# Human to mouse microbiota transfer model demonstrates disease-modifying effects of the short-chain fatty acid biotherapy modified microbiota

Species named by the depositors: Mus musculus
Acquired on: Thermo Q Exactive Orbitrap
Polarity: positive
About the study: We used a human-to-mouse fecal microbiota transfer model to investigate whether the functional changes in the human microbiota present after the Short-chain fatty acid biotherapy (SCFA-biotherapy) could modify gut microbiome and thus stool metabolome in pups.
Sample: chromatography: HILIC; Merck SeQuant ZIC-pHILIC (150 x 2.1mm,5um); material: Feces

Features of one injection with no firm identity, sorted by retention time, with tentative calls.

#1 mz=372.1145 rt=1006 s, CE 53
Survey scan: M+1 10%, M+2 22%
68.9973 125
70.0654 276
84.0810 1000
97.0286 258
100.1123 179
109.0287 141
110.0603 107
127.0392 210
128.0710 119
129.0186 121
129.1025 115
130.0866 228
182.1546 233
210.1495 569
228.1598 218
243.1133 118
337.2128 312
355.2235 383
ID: Low-mass fragments fit 130.0866 C6H12NO2+, 129.1025 C6H13N2O+, 129.0186 C5H5O4+, 128.0710 C6H10NO2+, 127.0392 C6H7O3+, 110.0603 C6H8NO+, 109.0287 C6H5O2+, 100.1123 C6H14N+, 97.0286 C5H5O2+, 84.0810 C5H10N+, 70.0654 C4H8N+. Commonly read as 84.0810 (lysine or pipecolate immonium), 70.0654 (proline immonium), though other structures fit.

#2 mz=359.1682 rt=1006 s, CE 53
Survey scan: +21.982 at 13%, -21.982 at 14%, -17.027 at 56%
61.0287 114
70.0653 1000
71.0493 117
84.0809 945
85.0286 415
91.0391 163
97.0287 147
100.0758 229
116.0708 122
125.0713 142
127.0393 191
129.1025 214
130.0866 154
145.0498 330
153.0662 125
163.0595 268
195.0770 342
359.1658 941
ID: Candidate ion formulas, none certain: C13H23N6O6+, score 0.46. Low-mass fragments fit 153.0662 C7H9N2O2+, 145.0498 C6H9O4+, 130.0866 C6H12NO2+, 129.1025 C6H13N2O+, 127.0393 C6H7O3+, 125.0713 C6H9N2O+, 116.0708 C5H10NO2+, 100.0758 C5H10NO+, 97.0287 C5H5O2+, 91.0391 C3H7O3+, 85.0286 C4H5O2+, 84.0809 C5H10N+, 71.0493 C4H7O+, 70.0653 C4H8N+, 61.0287 C2H5O2+. Commonly read as 84.0809 (lysine or pipecolate immonium), 70.0653 (proline immonium), though other structures fit.

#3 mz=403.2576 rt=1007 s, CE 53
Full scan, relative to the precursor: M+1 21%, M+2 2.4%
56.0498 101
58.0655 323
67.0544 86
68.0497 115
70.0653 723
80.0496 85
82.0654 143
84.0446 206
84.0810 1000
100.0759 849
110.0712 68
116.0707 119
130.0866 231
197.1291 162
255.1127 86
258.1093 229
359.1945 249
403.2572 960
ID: Low-mass fragments fit 130.0866 C6H12NO2+, 116.0707 C5H10NO2+, 110.0712 C5H8N3+, 100.0759 C5H10NO+, 84.0810 C5H10N+, 84.0446 C4H6NO+, 82.0654 C5H8N+, 80.0496 C5H6N+, 70.0653 C4H8N+, 68.0497 C4H6N+, 67.0544 C5H7+, 58.0655 C3H8N+, 56.0498 C3H6N+. Commonly read as 84.0810 (lysine or pipecolate immonium), 84.0446 (glutamate or glutamine fragment), 70.0653 (proline immonium), though other structures fit.

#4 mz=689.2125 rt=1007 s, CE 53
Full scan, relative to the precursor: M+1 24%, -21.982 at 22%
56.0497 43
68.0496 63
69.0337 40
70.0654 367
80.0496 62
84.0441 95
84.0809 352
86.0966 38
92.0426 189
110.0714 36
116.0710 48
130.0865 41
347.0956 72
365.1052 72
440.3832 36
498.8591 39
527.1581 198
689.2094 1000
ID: Candidate ion formulas, none certain: C22H37N6O19+, score 0.08. Losses from the precursor: C6H10O5 to 527.1581, C12H20O10 to 365.1052. Low-mass fragments fit 130.0865 C6H12NO2+, 116.0710 C5H10NO2+, 110.0714 C5H8N3+, 86.0966 C5H12N+, 84.0809 C5H10N+, 84.0441 C4H6NO+, 80.0496 C5H6N+, 70.0654 C4H8N+, 69.0337 C4H5O+, 68.0496 C4H6N+, 56.0497 C3H6N+. Commonly read as 84.0809 (lysine or pipecolate immonium), 84.0441 (glutamate or glutamine fragment), 70.0654 (proline immonium), though other structures fit.

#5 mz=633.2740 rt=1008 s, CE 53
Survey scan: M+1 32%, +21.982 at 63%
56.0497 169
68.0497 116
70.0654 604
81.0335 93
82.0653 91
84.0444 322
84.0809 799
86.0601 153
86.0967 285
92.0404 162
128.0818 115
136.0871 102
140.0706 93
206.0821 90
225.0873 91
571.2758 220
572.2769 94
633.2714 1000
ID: Candidate ion formulas, none certain: C32H40F3N4O4S+, score 0.15. Low-mass fragments fit 140.0706 C7H10NO2+, 136.0871 C7H10N3+, 128.0818 C5H10N3O+, 86.0967 C5H12N+, 86.0601 C4H8NO+, 84.0809 C5H10N+, 84.0444 C4H6NO+, 82.0653 C5H8N+, 81.0335 C5H5O+, 70.0654 C4H8N+, 68.0497 C4H6N+, 56.0497 C3H6N+. Commonly read as 86.0967 (leucine or isoleucine immonium), 84.0809 (lysine or pipecolate immonium), 84.0444 (glutamate or glutamine fragment), though other structures fit.

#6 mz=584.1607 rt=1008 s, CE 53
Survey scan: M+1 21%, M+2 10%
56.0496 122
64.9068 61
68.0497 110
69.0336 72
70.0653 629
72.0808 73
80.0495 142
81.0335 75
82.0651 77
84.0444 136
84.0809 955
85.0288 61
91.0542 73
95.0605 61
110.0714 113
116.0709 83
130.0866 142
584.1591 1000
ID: Likely formula C20H35NO16 ([M+K]+, ion C20H35KNO16+). Likely class: Organooxygen compounds. This ion alone may not settle the call. Confidence 0.88.
Assigned peaks: 584.1591 = C20H35KNO16+ (precursor) | 130.0866 = C6H12NO2+ | 116.0709 = C5H10NO2+ | 91.0542 = C7H7+ | 85.0288 = C4H5O2+ | 84.0809 = C5H10N+ | 84.0444 = C4H6NO+ | 82.0651 = C5H8N+ | 81.0335 = C5H5O+ | 80.0495 = C5H6N+ | 72.0808 = C4H10N+ | 70.0653 = C4H8N+ | 69.0336 = C4H5O+ | 68.0497 = C4H6N+ | 56.0496 = C3H6N+

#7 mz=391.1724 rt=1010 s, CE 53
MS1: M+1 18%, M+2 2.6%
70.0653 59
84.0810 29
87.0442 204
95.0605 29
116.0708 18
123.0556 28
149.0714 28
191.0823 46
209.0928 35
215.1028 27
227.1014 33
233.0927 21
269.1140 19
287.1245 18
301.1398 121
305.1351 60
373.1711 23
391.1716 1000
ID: Candidate ion formulas, none certain: C16H27N2O9+, score 0.46; C17H31N2O4S2+, score 0.10. Low-mass fragments fit 123.0556 C6H7N2O+, 116.0708 C5H10NO2+, 95.0605 C5H7N2+, 87.0442 C4H7O2+, 84.0810 C5H10N+, 70.0653 C4H8N+. Commonly read as 70.0653 (proline immonium), though other structures fit.

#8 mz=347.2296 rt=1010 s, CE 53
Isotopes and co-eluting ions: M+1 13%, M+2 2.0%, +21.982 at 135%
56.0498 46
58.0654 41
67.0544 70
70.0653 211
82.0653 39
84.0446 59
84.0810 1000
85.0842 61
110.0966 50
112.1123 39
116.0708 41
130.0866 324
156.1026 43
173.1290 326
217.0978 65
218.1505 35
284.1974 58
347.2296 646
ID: Ion formula probably C15H31N4O5+. Confidence 0.57.
Structure candidates for C15H30N4O5 [M+H]+, most likely first: threonylvalyllysine, CC(C)C(NC(=O)C(N)C(C)O)C(=O)NC(CCCCN)C(=O)O: 7% | CC(O)C(=O)NC(CCCCN)C(=O)NC(CCCCN)C(=O)O (in silico): 5% | serylleucyllysine, CC(C)CC(NC(=O)C(N)CO)C(=O)NC(CCCCN)C(=O)O: 3% | other: 85%
Assigned peaks: 347.2296 = C15H31N4O5+ (precursor) | 284.1974 = C14H26N3O3+ (loss of CH5NO2) | 173.1290 = C8H17N2O2+ | 156.1026 = C8H14NO2+ | 130.0866 = C6H12NO2+ | 116.0708 = C5H10NO2+ | 110.0966 = C7H12N+ | 84.0810 = C5H10N+ | 84.0446 = C4H6NO+ | 70.0653 = C4H8N+ | 67.0544 = C5H7+ | 58.0654 = C3H8N+ | 56.0498 = C3H6N+

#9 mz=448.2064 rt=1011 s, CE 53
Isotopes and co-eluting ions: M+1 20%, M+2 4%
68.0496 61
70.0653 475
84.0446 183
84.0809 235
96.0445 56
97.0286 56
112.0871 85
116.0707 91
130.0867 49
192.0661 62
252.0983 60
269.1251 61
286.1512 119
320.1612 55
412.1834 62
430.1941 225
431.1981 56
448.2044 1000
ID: Candidate ion formulas, none certain: C20H31N3NaO7+, score 0.46. Low-mass fragments fit 130.0867 C6H12NO2+, 116.0707 C5H10NO2+, 112.0871 C5H10N3+, 97.0286 C5H5O2+, 96.0445 C5H6NO+, 84.0809 C5H10N+, 84.0446 C4H6NO+, 70.0653 C4H8N+, 68.0496 C4H6N+. Commonly read as 84.0809 (lysine or pipecolate immonium), 84.0446 (glutamate or glutamine fragment), 70.0653 (proline immonium), though other structures fit.

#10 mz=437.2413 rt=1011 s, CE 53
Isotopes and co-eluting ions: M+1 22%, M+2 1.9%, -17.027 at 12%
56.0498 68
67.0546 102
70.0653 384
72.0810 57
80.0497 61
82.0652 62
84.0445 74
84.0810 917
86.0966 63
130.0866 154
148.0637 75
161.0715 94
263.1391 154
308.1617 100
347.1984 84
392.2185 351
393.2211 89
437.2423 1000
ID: Low-mass fragments fit 130.0866 C6H12NO2+, 86.0966 C5H12N+, 84.0810 C5H10N+, 84.0445 C4H6NO+, 82.0652 C5H8N+, 80.0497 C5H6N+, 72.0810 C4H10N+, 70.0653 C4H8N+, 67.0546 C5H7+, 56.0498 C3H6N+. Commonly read as 84.0810 (lysine or pipecolate immonium), 70.0653 (proline immonium), though other structures fit.

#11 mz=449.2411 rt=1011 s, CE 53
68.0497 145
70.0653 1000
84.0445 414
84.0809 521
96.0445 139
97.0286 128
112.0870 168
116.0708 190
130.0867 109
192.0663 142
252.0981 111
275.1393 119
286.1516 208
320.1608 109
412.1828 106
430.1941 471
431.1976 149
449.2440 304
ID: Low-mass fragments fit 130.0867 C6H12NO2+, 116.0708 C5H10NO2+, 112.0870 C5H10N3+, 97.0286 C5H5O2+, 96.0445 C5H6NO+, 84.0809 C5H10N+, 84.0445 C4H6NO+, 70.0653 C4H8N+, 68.0497 C4H6N+. Commonly read as 84.0809 (lysine or pipecolate immonium), 84.0445 (glutamate or glutamine fragment), 70.0653 (proline immonium), though other structures fit. The spectrum may be mixed.

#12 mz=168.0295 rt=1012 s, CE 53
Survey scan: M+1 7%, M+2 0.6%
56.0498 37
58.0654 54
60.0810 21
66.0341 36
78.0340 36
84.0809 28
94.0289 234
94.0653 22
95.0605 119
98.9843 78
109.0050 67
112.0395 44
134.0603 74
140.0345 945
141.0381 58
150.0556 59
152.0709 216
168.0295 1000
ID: Ion formula probably C7H6NO4+. The call may need more than this one scan. Confidence 0.76.
Structure candidates for C7H5NO4 [M+H]+, most likely first: 2,6-Pyridinedicarboxylic acid, O=C(O)c1cccc(C(=O)O)n1: 10% | Lutidinic acid, O=C(O)c1ccnc(C(=O)O)c1: 6% | Dinicotinic acid, O=C(O)c1cncc(C(=O)O)c1: 3% | 6-formyl-4-oxo-1H-pyridine-2-carboxylic acid, O=Cc1cc(=O)cc(C(=O)O)[nH]1: 3% | other: 78%
Assigned peaks: 168.0295 = C7H6NO4+ (precursor) | 140.0345 = C6H6NO3+ (loss of CO) | 112.0395 = C5H6NO2+ (loss of C2O2) | 94.0289 = C5H4NO+ (loss of C2H2O3)

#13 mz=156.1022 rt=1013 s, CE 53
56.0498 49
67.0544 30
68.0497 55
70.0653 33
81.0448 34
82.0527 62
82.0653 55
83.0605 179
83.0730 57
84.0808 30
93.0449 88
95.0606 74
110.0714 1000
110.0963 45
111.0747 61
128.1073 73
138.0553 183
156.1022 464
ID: Ion formula probably C8H14NO2+. The call may need more than this one scan. The spectrum may be mixed.

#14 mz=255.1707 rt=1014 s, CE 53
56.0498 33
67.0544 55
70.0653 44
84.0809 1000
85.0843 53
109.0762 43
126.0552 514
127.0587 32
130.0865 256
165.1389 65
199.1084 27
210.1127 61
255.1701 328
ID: Likely formula C13H22N2O3 ([M+H]+, ion C13H23N2O3+). Likely class: Carboxylic acids and derivatives. Confidence 0.81. The spectrum may be mixed.
Assigned peaks: 255.1701 = C13H23N2O3+ (precursor) | 210.1127 = C11H16NO3+ (loss of C2H7N) | 165.1389 = C10H17N2+ (loss of C3H6O3) | 130.0865 = C6H12NO2+ | 126.0552 = C6H8NO2+ | 109.0762 = C6H9N2+ | 84.0809 = C5H10N+ | 70.0653 = C4H8N+ | 67.0544 = C5H7+

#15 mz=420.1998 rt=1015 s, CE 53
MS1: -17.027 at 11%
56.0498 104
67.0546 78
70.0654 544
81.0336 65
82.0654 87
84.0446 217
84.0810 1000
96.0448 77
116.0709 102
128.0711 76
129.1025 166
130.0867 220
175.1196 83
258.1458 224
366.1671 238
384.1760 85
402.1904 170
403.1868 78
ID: Candidate ion formulas, none certain: C20H31NNaO7+, score 0.78. Top candidate: [M+Na]+ of C20H31NO7. Under C20H31NNaO7+: peaks explained: 402.1904 C20H29NNaO6+, 130.0867 C6H12NO2+, 128.0711 C6H10NO2+, 116.0709 C5H10NO2+, 96.0448 C5H6NO+, 84.0810 C5H10N+, 84.0446 C4H6NO+, 82.0654 C5H8N+, 81.0336 C5H5O+, 70.0654 C4H8N+, 67.0546 C5H7+, 56.0498 C3H6N+. Losses from the precursor: 3 H2O to 366.1671, C6H10O5 to 258.1458.
